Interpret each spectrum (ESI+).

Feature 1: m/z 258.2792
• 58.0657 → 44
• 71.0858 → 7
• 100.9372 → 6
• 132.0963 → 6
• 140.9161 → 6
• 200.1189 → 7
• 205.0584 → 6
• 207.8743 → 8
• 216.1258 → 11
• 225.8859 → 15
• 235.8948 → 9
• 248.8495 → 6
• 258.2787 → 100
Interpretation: Best ion formula, uncertain: C16H36NO+. Eluted at 11.9 min.

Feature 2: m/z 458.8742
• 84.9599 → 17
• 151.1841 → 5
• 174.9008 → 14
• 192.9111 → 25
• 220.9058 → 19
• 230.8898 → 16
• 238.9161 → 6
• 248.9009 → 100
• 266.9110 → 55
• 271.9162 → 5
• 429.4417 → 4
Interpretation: Reads as inorganic or metal-containing ion. Confidence 0.80. Eluted at 12.1 min.

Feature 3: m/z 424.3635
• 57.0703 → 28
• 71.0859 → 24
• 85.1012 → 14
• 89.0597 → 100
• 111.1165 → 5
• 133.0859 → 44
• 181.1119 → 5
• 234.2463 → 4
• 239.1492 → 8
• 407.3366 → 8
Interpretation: Tentatively Laureth-5, CCCCCCCCCCCCOCCOCCOCCOCCOCCO or a related isomer (C22H46O6, [M+NH4]+). Likely class: Organooxygen compounds. Confidence 0.60. Eluted at 7.1 min.
Assigned peaks: m/z 57.0703 C4H9+; m/z 71.0859 C5H11+; m/z 85.1012 C6H13+; m/z 111.1165 C8H15+; m/z 239.1492 C10H23O6+ (C12H27N lost); m/z 407.3366 C22H47O6+ (NH3 lost)
Ranked candidates for C22H46O6 [M+NH4]+: 60% Laureth-5, CCCCCCCCCCCCOCCOCCOCCOCCOCCO; 7% CCCCCC(C)CCCCCOCCOCCOCCOCCOCCO; 6% CCCCCCCCC(C)CCOCCOCCOCCOCCOCCO; 3% CCCCCCC(C)CCCCOCCOCCOCCOCCOCCO; 24% none of these

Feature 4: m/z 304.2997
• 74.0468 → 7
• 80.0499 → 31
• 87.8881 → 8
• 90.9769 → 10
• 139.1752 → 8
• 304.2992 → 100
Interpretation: Ion formula C21H38N+; adduct and structure open. Eluted at 8.8 min.

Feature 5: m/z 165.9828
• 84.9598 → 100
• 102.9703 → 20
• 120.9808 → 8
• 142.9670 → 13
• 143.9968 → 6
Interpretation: Reads as inorganic or metal-containing ion. Confidence 0.80. Eluted at 3.6 min.

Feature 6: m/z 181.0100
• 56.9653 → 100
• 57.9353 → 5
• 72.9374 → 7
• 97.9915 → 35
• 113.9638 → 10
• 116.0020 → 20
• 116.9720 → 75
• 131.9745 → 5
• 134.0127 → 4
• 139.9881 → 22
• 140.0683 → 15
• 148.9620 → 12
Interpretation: Reads as inorganic or metal-containing ion. Confidence 0.80. Eluted at 6.2 min.

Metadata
Source given for the study: C57BL/6N
Acquired on: Q Exactive
Latitude and longitude as deposited: 42.06 N, 87.67 W
Extract: methanol-water (1:1)
Method: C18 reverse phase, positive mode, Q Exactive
Time: surgery
Study: ONR Primary - Stool
Accession: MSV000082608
